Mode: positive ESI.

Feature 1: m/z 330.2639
85.0286,24 <C4H5O2+>
95.0492,51 <C6H7O+>
119.0856,36 <C9H11+>
121.1012,40 <C9H13+>
127.0754,76 <C7H11O2+>
145.1013,52 <C11H13+>
147.0805,25 <C10H11O+>
161.0961,30 <C11H13O+>
161.1326,34 <C12H17+>
163.1118,31 <C11H15O+>
185.1324,55
203.1432,100
221.1538,98
253.1799,46 <C15H25O3+ (loss of C3H11NO)>
Call: C18H36NO4+; most likely C18H32O4 as [M+NH4]+. No structure assigned. This scan alone may not settle the call. RT = 8.9 min

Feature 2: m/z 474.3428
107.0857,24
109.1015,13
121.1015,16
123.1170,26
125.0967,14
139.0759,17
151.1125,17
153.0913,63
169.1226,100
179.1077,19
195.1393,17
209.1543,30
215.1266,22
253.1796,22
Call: Tentative formulas, best first: C25H48NO7+ 0.55. Under C25H48NO7+: fragments: 253.1796 C15H25O3+, 209.1543 C13H21O2+, 179.1077 C11H15O2+, 169.1226 C10H17O2+, 153.0913 C9H13O2+, 151.1125 C10H15O+, 139.0759 C8H11O2+, 125.0967 C8H13O+, 123.1170 C9H15+, 121.1015 C9H13+, 109.1015 C8H13+, 107.0857 C8H11+. RT = 8.9 min

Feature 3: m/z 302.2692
86.0602,2 <C4H8NO+>
102.0551,23 <C4H8NO2+>
113.0599,10 <C6H9O2+>
114.0632,6
116.0707,57 <C5H10NO2+>
120.0657,1
224.2375,3 <C15H30N+ (loss of C2H6O3)>
267.1956,1
284.2594,3 <C17H34NO2+ (loss of H2O)>
302.2692,100 <C17H36NO3+ (precursor)>
Call: Likely CCCCCCCCCCCCCNC(C(=O)O)C(C)O or a close isomer (C17H35NO3, [M+H]+). RT = 9.3 min

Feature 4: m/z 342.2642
95.0492,50 <C6H7O+>
97.0649,20 <C6H9O+>
101.0234,10 <C4H5O3+>
121.1013,10 <C9H13+>
123.0805,12 <C8H11O+>
149.0963,11 <C10H13O+>
171.1016,64 <C9H15O3+>
177.0912,23 <C11H13O2+>
203.1428,8
205.0859,15
221.1537,22
223.0966,100
241.1071,16
297.2078,9
Call: Ion formula probably C19H36NO4+. Another ion of the same compound would help confirm this. RT = 9.0 min

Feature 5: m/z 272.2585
85.1014,1 <C6H13+>
95.0856,1 <C7H11+>
103.0756,1 <C5H11O2+>
104.0707,21 <C4H10NO2+>
105.0337,1
109.1012,1 <C8H13+>
195.1376,2
237.1117,1
237.1852,5
254.2119,2
254.2479,2 <C16H32NO+ (loss of H2O)>
255.1222,1
255.1601,1
272.2591,100 <C16H34NO2+ (precursor)>
Call: C16H34NO2+; most likely C16H33NO2 as [M+H]+. No structure assigned. RT = 9.1 min

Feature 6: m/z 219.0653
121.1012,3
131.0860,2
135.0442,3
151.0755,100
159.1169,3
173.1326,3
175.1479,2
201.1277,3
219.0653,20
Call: Ion formula probably C12H11O4+. RT = 9.0 min

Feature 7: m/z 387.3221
97.0759,2
115.0867,100 <C5H11N2O+>
116.0707,10 <C5H10NO2+>
133.0970,2
141.0659,3
284.2589,3
333.2905,3
351.3009,10 <C21H39N2O2+ (loss of 2 H2O)>
369.3116,12 <C21H41N2O3+ (loss of H2O)>
370.2953,3
387.3191,8 <C21H43N2O4+ (precursor)>
Call: Tentatively 3-hydroxyhexadecanoyl ornithine, CCCCCCCCCCCCCC(O)CC(=O)NC(CCCN)C(=O)O or a related isomer (C21H42N2O4, [M+H]+). Class: Carboxylic acids and derivatives. RT = 9.3 min.
Candidates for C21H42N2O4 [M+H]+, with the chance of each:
  3-hydroxyhexadecanoyl ornithine, CCCCCCCCCCCCCC(O)CC(=O)NC(CCCN)C(=O)O, p=62%
  other, p=38%

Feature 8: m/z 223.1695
93.0698,15 <C7H9+>
95.0855,18 <C7H11+>
97.0649,49 <C6H9O+>
107.0856,18 <C8H11+>
109.1012,17 <C8H13+>
121.1012,26 <C9H13+>
145.1012,15 <C11H13+ (loss of C3H10O2)>
147.1169,29 <C11H15+ (loss of C3H8O2)>
149.0234,100
161.1326,16 <C12H17+ (loss of C2H6O2)>
177.0544,20
187.1482,26 <C14H19+ (loss of 2 H2O)>
205.1587,14 <C14H21O+ (loss of H2O)>
223.1691,46 <C14H23O2+ (precursor)>
Call: Ion formula C14H23O2+; adduct and structure open. RT = 9.2 min

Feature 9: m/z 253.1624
81.0701,3 <C6H9+>
95.0492,4 <C6H7O+>
95.0856,4 <C7H11+>
105.0336,17 <C7H5O+>
107.0856,4 <C8H11+>
109.1014,3 <C8H13+>
121.1012,4 <C9H13+>
127.0754,3
133.1012,3 <C10H13+>
147.1169,3 <C11H15+>
163.0755,17
203.1797,6 <C15H23+ (loss of H2OS)>
235.1696,5
253.1621,100 <C15H25OS+ (precursor)>
Call: Ion formula probably C15H25OS+. Another ion of the same compound would help confirm this. RT = 9.3 min

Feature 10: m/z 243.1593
81.0701,14 <C6H9+>
91.0543,7 <C7H7+>
105.0699,10 <C8H9+>
119.0856,9 <C9H11+>
121.1012,8 <C9H13+>
123.1168,12 <C9H15+>
147.1169,66 <C11H15+ (loss of C2H8O4)>
157.1013,10 <C12H13+ (loss of CH10O4)>
165.1275,32 <C11H17O+ (loss of C2H6O3)>
175.1118,18 <C12H15O+ (loss of CH8O3)>
193.1223,12 <C12H17O2+ (loss of CH6O2)>
211.1328,9 <C12H19O3+ (loss of CH4O)>
226.0812,23
229.1436,100 <C12H21O4+ (loss of CH2)>
Call: A weak lead: FA 12:2;O2 methyl ester, C13H22O4, [M+H]+. RT = 9.1 min

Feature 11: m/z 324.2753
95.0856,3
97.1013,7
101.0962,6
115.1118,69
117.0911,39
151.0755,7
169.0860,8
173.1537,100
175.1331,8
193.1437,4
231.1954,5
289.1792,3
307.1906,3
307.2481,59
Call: Neutral losses: NH3 to 307.2481. Low-mass fragments fit 117.0911 C6H13O2+, 115.1118 C7H15O+, 101.0962 C6H13O+, 97.1013 C7H13+. RT = 9.2 min

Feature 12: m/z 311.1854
103.0754,7 <C5H11O2+>
111.0440,4
153.0547,8 <C8H9O3+>
181.0496,4 <C9H9O4+>
181.1223,2
191.1067,4 <C12H15O2+>
199.0733,4
209.1173,100 <C12H17O3+>
237.1123,85 <C13H17O4+ (loss of C4H10O)>
255.1228,17 <C13H19O5+ (loss of C4H8)>
293.1749,7 <C17H25O4+ (loss of H2O)>
311.1842,6 <C17H27O5+ (precursor)>
Call: Ion formula probably C17H27O5+. RT = 9.4 min

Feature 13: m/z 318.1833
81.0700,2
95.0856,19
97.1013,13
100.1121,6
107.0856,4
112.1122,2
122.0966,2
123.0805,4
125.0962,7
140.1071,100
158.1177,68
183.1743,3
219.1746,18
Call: Low-mass fragments fit 158.1177 C8H16NO2+, 140.1071 C8H14NO+, 125.0962 C8H13O+, 100.1121 C6H14N+, 97.1013 C7H13+, 95.0856 C7H11+. RT = 9.1 min

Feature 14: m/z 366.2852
99.0441,5 <C5H7O2+>
103.0754,11 <C5H11O2+>
109.1013,9 <C8H13+>
119.0856,5 <C9H11+>
137.0962,7 <C9H13O+>
181.1225,4
199.1330,100 <C11H19O3+>
213.1487,68
215.1642,4
243.1593,11
275.1855,9
289.2018,4
302.2331,6 <C16H32NO4+ (loss of C2H8O2)>
366.2799,10
Call: Ion formula probably C18H40NO6+. Another ion of the same compound would help confirm this. RT = 9.4 min

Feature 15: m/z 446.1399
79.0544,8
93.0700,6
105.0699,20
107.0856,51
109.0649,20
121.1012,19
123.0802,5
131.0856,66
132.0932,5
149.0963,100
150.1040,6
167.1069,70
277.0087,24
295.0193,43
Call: Low-mass fragments fit 167.1069 C10H15O2+, 149.0963 C10H13O+, 131.0856 C10H11+, 123.0802 C8H11O+, 121.1012 C9H13+, 109.0649 C7H9O+, 107.0856 C8H11+, 105.0699 C8H9+, 93.0700 C7H9+, 79.0544 C6H7+. RT = 9.1 min

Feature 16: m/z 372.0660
81.0701,2
95.0856,2
98.9842,100
107.0856,4
123.1169,4 <C9H15+>
135.0803,2
174.9923,35
251.0003,22
279.0416,27
292.2057,3
327.0083,8 <C9H19Cl3O4P+ (loss of C2H7N)>
Call: Ion formula probably C11H26Cl3NO4P+. RT = 9.4 min

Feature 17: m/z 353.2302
103.0754,100 <C5H11O2+>
251.0469,19
353.2301,21 <C18H34NaO5+ (precursor)>
Call: C18H34NaO5+; most likely C18H34O5 as [M+Na]+. No structure assigned. This scan alone may not settle the call. RT = 9.2 min

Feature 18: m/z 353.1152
103.0755,100 <C5H11O2+>
251.0471,19 <C12H12O4P+>
Call: C17H22O6P+; most likely C17H21O6P as [M+H]+. No structure assigned. RT = 9.3 min.
Candidates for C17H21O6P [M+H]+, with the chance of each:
  COCCOCCOP(=O)(Oc1ccccc1)Oc1ccccc1 (in silico), p=18%
  other, p=82%

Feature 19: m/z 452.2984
81.0702,2
93.0700,3
95.0492,2
95.0856,2
107.0856,3
109.0649,3
109.1012,3
119.0857,2
153.0910,2
194.1154,5 <C9H17NNaO2+>
267.1578,3
420.2723,100 <C22H39NNaO5+ (loss of CH4O)>
452.2998,54 <C23H43NNaO6+ (precursor)>
Call: C23H43NNaO6+; most likely C23H43NO6 as [M+Na]+. No structure assigned. RT = 9.5 min

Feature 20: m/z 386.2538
87.0442,33 <C4H7O2+>
89.0598,2
121.0648,29 <C8H9O+>
133.0858,3
163.0755,11 <C10H11O2+>
177.1275,51 <C12H17O+>
207.1017,100 <C12H15O3+>
219.1380,3
263.1644,20
313.1648,17 <C16H25O6+ (loss of C4H11N)>
Call: Likely Cc1cc(CCC(=O)OCCOCCOCCO)cc(C(C)(C)C)c1O (C20H32O6, [M+NH4]+). Class: Benzene and substituted derivatives. RT = 8.9 min.
Candidates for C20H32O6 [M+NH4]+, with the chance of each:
  Cc1cc(CCC(=O)OCCOCCOCCO)cc(C(C)(C)C)c1O, p=80%
  other, p=20%

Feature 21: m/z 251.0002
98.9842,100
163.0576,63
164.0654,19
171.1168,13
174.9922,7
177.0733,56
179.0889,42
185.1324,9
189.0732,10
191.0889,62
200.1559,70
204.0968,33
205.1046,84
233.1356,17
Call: [M+H]+ of C6H13Cl2O4P; best candidate, uncertain: Bis-(1-chloro-2-propyl) phosphate, CC(CCl)OP(=O)(O)OC(C)CCl. Some main peaks are unassigned, so the spectrum may be mixed. RT = 9.5 min

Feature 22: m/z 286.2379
81.0701,18 <C6H9+>
83.0857,16 <C6H11+>
95.0856,34 <C7H11+>
97.1013,17 <C7H13+>
109.1012,20 <C8H13+>
121.1012,15 <C9H13+>
177.1638,47 <C13H21+>
195.1744,43 <C13H23O+ (loss of C3H9NO2)>
210.1854,18 <C13H24NO+ (loss of C3H8O2)>
212.2010,37 <C13H26NO+ (loss of C3H6O2)>
213.1850,15 <C13H25O2+ (loss of C3H7NO)>
230.2116,100 <C13H28NO2+ (loss of C3H4O)>
268.2637,79
269.2112,75 <C16H29O3+ (loss of NH3)>
Call: C16H32NO3+; most likely C16H31NO3 as [M+H]+. No structure assigned. RT = 9.3 min

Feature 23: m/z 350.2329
87.0442,7 <C4H7O2+>
103.0754,14 <C5H11O2+>
109.1013,14 <C8H13+>
119.0857,10 <C9H11+>
121.0861,11 <C5H13O3+>
173.1175,5 <C9H17O3+>
199.1330,28 <C11H19O3+>
201.1486,26 <C11H21O3+>
213.1487,56 <C12H21O3+>
257.1750,100 <C14H25O4+ (loss of C6H7N)>
269.1902,6 <C19H25O+ (loss of CH7NO3)>
277.2012,10
315.1948,6 <C20H27O3+ (loss of H2O + NH3)>
333.2043,6
Call: C20H32NO4+; most likely C20H28O4 as [M+NH4]+. No structure assigned. This scan alone may not settle the call. RT = 9.3 min

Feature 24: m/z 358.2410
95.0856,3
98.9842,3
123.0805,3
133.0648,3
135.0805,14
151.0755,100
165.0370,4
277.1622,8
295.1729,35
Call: Tentative formulas, best first: C19H36NO3S+ 0.86. If right, neutral C19H35NO3S, [M+H]+. Under C19H36NO3S+: fragments: 295.1729 C17H27O2S+, 277.1622 C17H25OS+, 151.0755 C9H11O2+, 135.0805 C9H11O+. RT = 9.4 min

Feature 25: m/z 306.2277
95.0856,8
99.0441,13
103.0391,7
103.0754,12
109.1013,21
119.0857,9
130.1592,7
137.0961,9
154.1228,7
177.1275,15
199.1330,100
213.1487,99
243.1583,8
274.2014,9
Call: Low-mass fragments fit 130.1592 C8H20N+, 103.0754 C5H11O2+, 103.0391 C4H7O3+, 99.0441 C5H7O2+, 95.0856 C7H11+. Tentative formulas, best first: C15H32NO5+ 0.45. RT = 9.4 min

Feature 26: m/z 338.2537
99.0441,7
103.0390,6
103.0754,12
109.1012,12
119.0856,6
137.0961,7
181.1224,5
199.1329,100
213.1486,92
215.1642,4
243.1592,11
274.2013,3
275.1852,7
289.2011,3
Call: C16H36NO6+; most likely C16H32O6 as [M+NH4]+. No structure assigned. Some main peaks are unassigned, so the spectrum may be mixed. RT = 9.4 min

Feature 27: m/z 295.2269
79.0545,13 <C6H7+>
81.0701,13 <C6H9+>
93.0699,15 <C7H9+>
105.0699,19 <C8H9+>
107.0856,38 <C8H11+>
109.0648,19 <C7H9O+>
121.1013,18 <C9H13+>
131.0856,28 <C10H11+>
149.0964,29 <C10H13O+>
171.1380,26 <C10H19O2+>
172.1415,53
237.1852,15 <C15H25O2+ (loss of C3H6O)>
277.2161,34 <C18H29O2+ (loss of H2O)>
295.2256,100 <C18H31O3+ (precursor)>
Call: Ion formula C18H31O3+; adduct and structure open. RT = 9.2 min

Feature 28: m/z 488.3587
93.0700,26 <C7H9+>
107.0858,34 <C8H11+>
131.0856,30 <C10H11+>
139.0755,87 <C8H11O2+>
141.0548,48 <C7H9O3+>
149.0965,43 <C10H13O+>
157.0860,28 <C8H13O3+>
167.1071,30 <C10H15O2+>
179.1068,58 <C11H15O2+>
197.1173,100 <C11H17O3+>
215.1281,86 <C11H19O4+>
235.1697,26 <C15H23O2+>
253.1804,40 <C15H25O3+>
271.1906,56 <C15H27O4+>
Call: C26H50NO7+; most likely C26H46O7 as [M+NH4]+. No structure assigned. RT = 9.3 min

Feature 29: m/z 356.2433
95.0856,5 <C7H11+>
97.0648,5 <C6H9O+>
103.0754,6 <C5H11O2+>
135.0806,7 <C9H11O+>
151.0756,44 <C9H11O2+>
199.0732,5
209.1174,67 <C12H17O3+>
221.0945,8
237.1125,100
255.1232,32 <C13H19O5+>
293.1751,22 <C17H25O4+ (loss of C2H9NO)>
295.1728,12
311.1854,54 <C17H27O5+ (loss of C2H7N)>
338.2848,4
Call: C19H34NO5+; most likely C19H30O5 as [M+NH4]+. No structure assigned. RT = 9.4 min

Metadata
Source given for the study: environmental samples
Mass spectrometer: Q Exactive
Study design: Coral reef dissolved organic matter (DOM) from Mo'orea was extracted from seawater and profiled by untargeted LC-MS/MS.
Material: seawater DOM (PPL extract)
Setting: coral reef, Mo'orea
Method: Q Exactive LC-MS/MS, PPL extract
Project: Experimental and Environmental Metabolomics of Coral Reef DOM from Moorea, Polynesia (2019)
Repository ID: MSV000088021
